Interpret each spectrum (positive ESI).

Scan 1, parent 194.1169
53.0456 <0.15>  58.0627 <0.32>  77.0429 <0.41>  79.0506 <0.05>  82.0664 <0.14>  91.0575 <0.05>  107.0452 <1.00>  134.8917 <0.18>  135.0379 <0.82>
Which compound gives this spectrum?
The ion is C11H16NO2+. Much of the strong signal is not assigned to this ion. Eluted at 11.3 min.

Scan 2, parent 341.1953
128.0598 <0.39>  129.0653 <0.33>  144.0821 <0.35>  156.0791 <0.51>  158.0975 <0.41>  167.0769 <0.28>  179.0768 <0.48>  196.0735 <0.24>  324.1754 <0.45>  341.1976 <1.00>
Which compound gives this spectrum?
Low-mass fragments fit 158.0975 C11H12N+, 144.0821 C10H10N+. Eluted at 11.3 min.

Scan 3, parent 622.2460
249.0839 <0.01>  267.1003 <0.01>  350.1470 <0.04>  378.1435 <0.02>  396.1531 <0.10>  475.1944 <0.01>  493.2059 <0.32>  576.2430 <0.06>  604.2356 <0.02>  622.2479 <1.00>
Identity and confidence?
Ion C29H37N5NaO9+, likely [M+Na]+ of C29H37N5O9; structure open. Another ion of the same compound would help confirm this. Eluted at 11.3 min.
Peak formulas, by exact mass: 622.2479 = C29H37N5NaO9+ (precursor) | 604.2356 = C29H35N5NaO8+ loss of H2O | 576.2430 = C28H35N5NaO7+ loss of CH2O2 | 493.2059 = C24H30N4NaO6+ loss of C5H7NO3

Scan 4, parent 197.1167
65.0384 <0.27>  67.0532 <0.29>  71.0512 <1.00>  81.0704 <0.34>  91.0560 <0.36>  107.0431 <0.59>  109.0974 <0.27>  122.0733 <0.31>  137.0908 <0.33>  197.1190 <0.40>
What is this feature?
The ion is C11H17O3+. Much of the strong signal is not assigned to this ion. Eluted at 11.3 min.

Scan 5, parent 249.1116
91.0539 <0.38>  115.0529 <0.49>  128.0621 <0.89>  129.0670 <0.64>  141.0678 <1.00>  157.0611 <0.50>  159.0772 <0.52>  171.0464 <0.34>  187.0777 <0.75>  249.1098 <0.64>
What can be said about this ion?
Low-mass fragments fit 91.0539 C7H7+. Eluted at 11.3 min.

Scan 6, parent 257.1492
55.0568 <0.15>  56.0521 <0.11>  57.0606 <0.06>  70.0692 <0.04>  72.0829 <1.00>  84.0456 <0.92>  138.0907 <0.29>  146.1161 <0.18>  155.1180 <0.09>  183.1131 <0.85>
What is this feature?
Tentative composition C12H21N2O4+. This spectrum alone may not be enough to confirm it. Eluted at 11.3 min.
Peak formulas, by exact mass: 183.1131 = C9H15N2O2+ loss of C3H6O2 | 155.1180 = C8H15N2O+ loss of C4H6O3 | 138.0907 = C8H12NO+ loss of C4H9NO3 | 84.0456 = C4H6NO+ loss of C8H15NO3

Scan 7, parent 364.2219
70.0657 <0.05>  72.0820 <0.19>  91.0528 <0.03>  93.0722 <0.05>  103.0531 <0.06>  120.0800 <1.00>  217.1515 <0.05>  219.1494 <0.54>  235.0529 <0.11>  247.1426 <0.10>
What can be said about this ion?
Low-mass fragments fit 72.0820 C4H10N+. Candidate ion formulas, none certain: C19H30N3O4+, score 0.28. Eluted at 11.3 min.

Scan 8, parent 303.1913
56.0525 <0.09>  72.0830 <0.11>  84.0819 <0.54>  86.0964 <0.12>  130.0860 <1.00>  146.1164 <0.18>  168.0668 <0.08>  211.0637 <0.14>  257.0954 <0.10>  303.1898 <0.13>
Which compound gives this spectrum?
Ion C14H27N2O5+, likely [M+H]+ of C14H26N2O5; structure open. Eluted at 11.3 min.
Peak formulas, by exact mass: 303.1898 = C14H27N2O5+ (precursor) | 130.0860 = C6H12NO2+ loss of C8H15NO3 | 86.0964 = C5H12N+ | 84.0819 = C5H10N+

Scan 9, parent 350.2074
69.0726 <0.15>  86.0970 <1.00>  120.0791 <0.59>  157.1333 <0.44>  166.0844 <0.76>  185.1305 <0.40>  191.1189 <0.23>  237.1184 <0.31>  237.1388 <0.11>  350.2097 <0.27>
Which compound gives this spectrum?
[M+H]+ of C18H27N3O4; probably Ile-Ala-Phe, CCC(C)C(N)C(=O)NC(C)C(=O)NC(Cc1ccccc1)C(=O)O or a near isomer. Likely class: Polypeptides. Eluted at 11.3 min.
Chance of each structure for C18H27N3O4 [M+H]+: Ile-Ala-Phe, CCC(C)C(N)C(=O)NC(C)C(=O)NC(Cc1ccccc1)C(=O)O (72%) | Leu-Ala-Phe, CC(C)CC(N)C(=O)NC(C)C(=O)NC(Cc1ccccc1)C(=O)O (6%) | something else (22%)
Peak formulas, by exact mass: 350.2097 = C18H28N3O4+ (precursor) | 237.1388 = C16H17N2+ loss of C2H11NO4 | 191.1189 = C11H15N2O+ loss of C7H13NO3 | 157.1333 = C8H17N2O+ loss of C10H11NO3 | 86.0970 = C5H12N+

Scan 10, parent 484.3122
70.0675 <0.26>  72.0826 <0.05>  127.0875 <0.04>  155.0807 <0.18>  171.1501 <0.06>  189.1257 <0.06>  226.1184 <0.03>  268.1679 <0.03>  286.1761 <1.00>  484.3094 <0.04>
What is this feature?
Ion C23H42N5O6+, likely [M+H]+ of C23H41N5O6; structure open. Eluted at 11.3 min.
Peak formulas, by exact mass: 484.3094 = C23H42N5O6+ (precursor) | 286.1761 = C13H24N3O4+ loss of C10H18N2O2 | 171.1501 = C9H19N2O+ | 155.0807 = C7H11N2O2+ | 127.0875 = C6H11N2O+

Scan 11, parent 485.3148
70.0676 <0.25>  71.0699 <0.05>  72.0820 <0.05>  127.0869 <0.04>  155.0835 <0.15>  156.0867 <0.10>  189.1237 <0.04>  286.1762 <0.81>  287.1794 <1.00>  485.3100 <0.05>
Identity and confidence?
The ion is C23H42N5O6+. The selected precursor is its M+1 isotope peak. Eluted at 11.4 min.

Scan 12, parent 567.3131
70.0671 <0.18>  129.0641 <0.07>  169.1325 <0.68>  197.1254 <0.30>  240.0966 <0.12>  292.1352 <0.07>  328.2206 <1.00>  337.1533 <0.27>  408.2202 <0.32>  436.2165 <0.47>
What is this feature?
Tentative composition C26H43N6O8+. Another ion of the same compound would help confirm this. Eluted at 11.4 min.
Peak formulas, by exact mass: 436.2165 = C20H30N5O6+ loss of C6H13NO2 | 328.2206 = C11H30N5O6+ | 292.1352 = C19H18NO2+ | 197.1254 = C5H17N4O4+

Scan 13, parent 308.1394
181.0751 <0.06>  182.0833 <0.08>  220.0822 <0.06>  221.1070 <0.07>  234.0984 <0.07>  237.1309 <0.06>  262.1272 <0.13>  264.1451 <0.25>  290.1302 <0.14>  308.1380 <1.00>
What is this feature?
Mass differences fit H2O to 290.1302. Eluted at 11.4 min.

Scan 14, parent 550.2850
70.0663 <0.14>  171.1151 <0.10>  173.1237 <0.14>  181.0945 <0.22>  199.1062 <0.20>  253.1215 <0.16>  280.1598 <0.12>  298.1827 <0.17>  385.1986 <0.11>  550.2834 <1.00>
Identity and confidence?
Tentative composition C26H40N5O8+. Eluted at 11.4 min.
Chance of each structure for C26H39N5O8 [M+H]+: CC(C)C(NC(=O)C(NC(=O)C1CCCN1)C(C)O)C(=O)NC(CO)C(=O)NC(Cc1ccccc1)C(=O)O (in silico) (9%) | CC(C)CC(NC(=O)C(N)CO)C(=O)NC(CO)C(=O)N1CCCC1C(=O)NC(Cc1ccccc1)C(=O)O (3%) | something else (88%)
Peak formulas, by exact mass: 550.2834 = C26H40N5O8+ (precursor) | 298.1827 = C19H24NO2+ | 280.1598 = C9H22N5O5+ | 199.1062 = C7H13N5O2+• | 70.0663 = C4H8N+

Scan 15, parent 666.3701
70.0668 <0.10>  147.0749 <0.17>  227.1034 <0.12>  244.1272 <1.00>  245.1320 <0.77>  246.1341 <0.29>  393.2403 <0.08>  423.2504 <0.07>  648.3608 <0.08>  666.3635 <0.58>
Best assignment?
Tentative composition C31H50N7O9+. The selected precursor is its M+2 isotope peak. Eluted at 11.4 min.

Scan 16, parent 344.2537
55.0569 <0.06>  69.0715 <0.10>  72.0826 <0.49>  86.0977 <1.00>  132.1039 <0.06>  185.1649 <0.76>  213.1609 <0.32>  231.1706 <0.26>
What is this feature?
[M+H]+ of C17H33N3O4; a weak lead is Val-Leu-Ile, CCC(C)C(NC(=O)C(CC(C)C)NC(=O)C(N)C(C)C)C(=O)O or something close to it. Eluted at 11.4 min.
Chance of each structure for C17H33N3O4 [M+H]+: Val-Ile-Ile, CCC(C)C(NC(=O)C(NC(=O)C(N)C(C)C)C(C)CC)C(=O)O (6%) | Val-Ile-Leu, CCC(C)C(NC(=O)C(N)C(C)C)C(=O)NC(CC(C)C)C(=O)O (4%) | Val-Leu-Ile, CCC(C)C(NC(=O)C(CC(C)C)NC(=O)C(N)C(C)C)C(=O)O (3%) | something else (87%)
Peak formulas, by exact mass: 231.1706 = C11H23N2O3+ loss of C6H11NO | 213.1609 = C11H21N2O2+ loss of C6H13NO2 | 185.1649 = C10H21N2O+ loss of C7H13NO3 | 86.0977 = C5H12N+

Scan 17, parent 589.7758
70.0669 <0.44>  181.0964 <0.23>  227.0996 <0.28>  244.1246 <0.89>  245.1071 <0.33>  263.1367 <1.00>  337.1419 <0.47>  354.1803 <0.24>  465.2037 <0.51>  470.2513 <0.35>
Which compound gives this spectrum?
Unknown. Eluted at 11.4 min.

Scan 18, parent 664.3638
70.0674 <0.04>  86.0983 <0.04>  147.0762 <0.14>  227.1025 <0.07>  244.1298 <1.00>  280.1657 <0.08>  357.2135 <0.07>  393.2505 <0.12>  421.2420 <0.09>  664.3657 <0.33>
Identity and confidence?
Ion C31H50N7O9+, likely [M+H]+ of C31H49N7O9; structure open. Eluted at 11.4 min.
Peak formulas, by exact mass: 664.3657 = C31H50N7O9+ (precursor) | 280.1657 = C14H22N3O3+ | 227.1025 = C10H15N2O4+ | 147.0762 = C5H11N2O3+

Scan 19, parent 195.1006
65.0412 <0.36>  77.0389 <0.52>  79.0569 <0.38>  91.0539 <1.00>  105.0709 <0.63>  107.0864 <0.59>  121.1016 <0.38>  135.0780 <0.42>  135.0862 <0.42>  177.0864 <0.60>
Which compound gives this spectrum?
Ion C11H15O3+, likely [M+H]+ of C11H14O3; structure open. Eluted at 11.5 min.

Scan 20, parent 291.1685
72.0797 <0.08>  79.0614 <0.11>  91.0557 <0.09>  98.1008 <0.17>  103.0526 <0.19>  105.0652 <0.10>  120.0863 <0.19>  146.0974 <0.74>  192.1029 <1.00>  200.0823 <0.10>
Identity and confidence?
Ion C16H23N2O3+, likely [M+H]+ of C16H22N2O3; structure open. Eluted at 11.5 min.
Chance of each structure for C16H22N2O3 [M+H]+: CC(NC(Cc1ccccc1)C(=O)O)C(=O)N1CCCC1 (in silico) (18%) | something else (82%)
Peak formulas, by exact mass: 200.0823 = C13H12O2+• | 192.1029 = C11H14NO2+ loss of C5H9NO | 146.0974 = C10H12N+ loss of C6H11NO3 | 105.0652 = C3H9N2O2+ loss of C13H14O | 72.0797 = C4H10N+

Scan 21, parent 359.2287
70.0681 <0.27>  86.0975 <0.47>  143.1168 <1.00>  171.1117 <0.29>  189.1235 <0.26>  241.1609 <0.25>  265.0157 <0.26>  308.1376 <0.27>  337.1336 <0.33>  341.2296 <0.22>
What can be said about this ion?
Tentative composition C16H31N4O5+. Eluted at 11.5 min.

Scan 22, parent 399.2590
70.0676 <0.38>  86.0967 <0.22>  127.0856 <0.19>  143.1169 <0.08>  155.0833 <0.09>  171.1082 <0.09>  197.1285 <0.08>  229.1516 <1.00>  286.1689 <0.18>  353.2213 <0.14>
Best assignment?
Ion C19H35N4O5+, likely [M+H]+ of C19H34N4O5; structure open. Eluted at 11.5 min.

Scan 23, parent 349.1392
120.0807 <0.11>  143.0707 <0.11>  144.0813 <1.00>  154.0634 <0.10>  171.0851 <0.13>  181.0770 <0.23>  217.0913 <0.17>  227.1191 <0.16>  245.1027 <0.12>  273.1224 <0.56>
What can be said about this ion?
Low-mass fragments fit 144.0813 C10H10N+, 120.0807 C8H10N+. Eluted at 11.5 min.

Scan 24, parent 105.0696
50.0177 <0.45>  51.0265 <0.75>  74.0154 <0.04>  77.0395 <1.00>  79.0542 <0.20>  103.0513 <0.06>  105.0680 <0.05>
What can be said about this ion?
Tentative composition C8H9+. Possibly formed in the source. Much of the strong signal is not assigned to this ion. Eluted at 11.5 min.

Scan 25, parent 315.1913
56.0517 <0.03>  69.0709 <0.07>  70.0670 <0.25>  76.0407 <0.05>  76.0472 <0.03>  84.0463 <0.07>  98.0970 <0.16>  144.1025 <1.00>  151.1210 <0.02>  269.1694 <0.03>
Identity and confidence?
Ion C15H27N2O5+, likely [M+H]+ of C15H26N2O5; structure open. Likely class: Carboxylic acids and derivatives. Eluted at 11.5 min.
Peak formulas, by exact mass: 144.1025 = C7H14NO2+ loss of C8H13NO3 | 98.0970 = C6H12N+ | 69.0709 = C5H9+

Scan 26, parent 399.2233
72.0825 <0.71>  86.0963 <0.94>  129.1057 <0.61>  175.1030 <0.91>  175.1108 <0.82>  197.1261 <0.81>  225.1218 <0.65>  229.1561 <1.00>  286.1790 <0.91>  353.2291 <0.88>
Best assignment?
Tentative composition C18H31N4O6+. This spectrum alone may not be enough to confirm it. Eluted at 11.5 min.

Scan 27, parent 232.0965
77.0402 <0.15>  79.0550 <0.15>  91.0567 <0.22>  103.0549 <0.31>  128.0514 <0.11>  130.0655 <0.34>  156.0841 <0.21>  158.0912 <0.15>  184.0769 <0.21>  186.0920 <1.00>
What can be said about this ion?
Ion C13H14NO3+, likely [M+H]+ of C13H13NO3; structure open. Eluted at 11.5 min.
Chance of each structure for C13H13NO3 [M+H]+: 2-(furan-2-ylamino)-3-phenylpropanoic acid, O=C(O)C(Cc1ccccc1)Nc1ccco1 (14%) | O=C(O)C(Cc1ccccc1)N1CC=CC1=O (in silico) (14%) | 2-(but-3-ynoylamino)-3-phenylpropanoic acid, C#CCC(=O)NC(Cc1ccccc1)C(=O)O (3%) | something else (69%)
Peak formulas, by exact mass: 186.0920 = C12H12NO+ loss of CH2O2 | 184.0769 = C12H10NO+ loss of CH4O2 | 130.0655 = C9H8N+ loss of C4H6O3 | 103.0549 = C8H7+ loss of C5H7NO3 | 79.0550 = C6H7+ loss of C7H7NO3

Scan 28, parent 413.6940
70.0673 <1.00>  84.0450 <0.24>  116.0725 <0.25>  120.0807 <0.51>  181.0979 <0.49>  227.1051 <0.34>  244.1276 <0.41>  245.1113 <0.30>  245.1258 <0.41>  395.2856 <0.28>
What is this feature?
Low-mass fragments fit 120.0807 C8H10N+, 84.0450 C4H6NO+. Eluted at 11.5 min.

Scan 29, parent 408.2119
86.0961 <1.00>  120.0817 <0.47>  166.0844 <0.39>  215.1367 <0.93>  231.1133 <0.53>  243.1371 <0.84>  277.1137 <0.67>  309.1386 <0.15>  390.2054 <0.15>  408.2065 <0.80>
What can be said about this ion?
Low-mass fragments fit 120.0817 C8H10N+, 86.0961 C5H12N+. Eluted at 11.6 min.

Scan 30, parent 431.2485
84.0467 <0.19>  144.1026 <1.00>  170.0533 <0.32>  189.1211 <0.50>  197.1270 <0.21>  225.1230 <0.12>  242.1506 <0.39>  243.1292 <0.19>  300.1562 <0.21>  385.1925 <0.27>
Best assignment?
Low-mass fragments fit 144.1026 C7H14NO2+. Eluted at 11.6 min.

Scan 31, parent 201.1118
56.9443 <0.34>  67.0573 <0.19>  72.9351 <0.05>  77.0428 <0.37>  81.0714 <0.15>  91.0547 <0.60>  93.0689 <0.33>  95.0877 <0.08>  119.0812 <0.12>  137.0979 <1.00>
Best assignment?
Tentative composition C10H17O4+. This spectrum alone may not be enough to confirm it. Much of the strong signal is not assigned to this ion. Eluted at 11.6 min.

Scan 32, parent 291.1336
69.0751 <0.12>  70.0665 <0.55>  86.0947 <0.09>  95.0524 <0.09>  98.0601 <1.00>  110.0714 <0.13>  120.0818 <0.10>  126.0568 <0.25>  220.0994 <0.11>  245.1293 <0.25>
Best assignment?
Mass differences fit CH2O2 to 245.1293. Low-mass fragments fit 120.0818 C8H10N+. Eluted at 11.6 min.

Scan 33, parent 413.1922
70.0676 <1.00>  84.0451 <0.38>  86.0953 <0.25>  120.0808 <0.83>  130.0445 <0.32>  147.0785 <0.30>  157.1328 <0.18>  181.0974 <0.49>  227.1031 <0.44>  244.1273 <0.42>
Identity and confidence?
Low-mass fragments fit 120.0808 C8H10N+, 86.0953 C5H12N+, 84.0451 C4H6NO+. Eluted at 11.6 min.

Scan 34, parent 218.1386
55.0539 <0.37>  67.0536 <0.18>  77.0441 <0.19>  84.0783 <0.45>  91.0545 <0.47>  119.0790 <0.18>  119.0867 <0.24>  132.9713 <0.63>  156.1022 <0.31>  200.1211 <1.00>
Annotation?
Tentative composition C10H20NO4+. This spectrum alone may not be enough to confirm it. Eluted at 11.6 min.

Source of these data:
Source given for the study: vinegar
Instrument: Agilent 5977B,  TripleTOF5600
This injection: material: commercial vinegar
Title: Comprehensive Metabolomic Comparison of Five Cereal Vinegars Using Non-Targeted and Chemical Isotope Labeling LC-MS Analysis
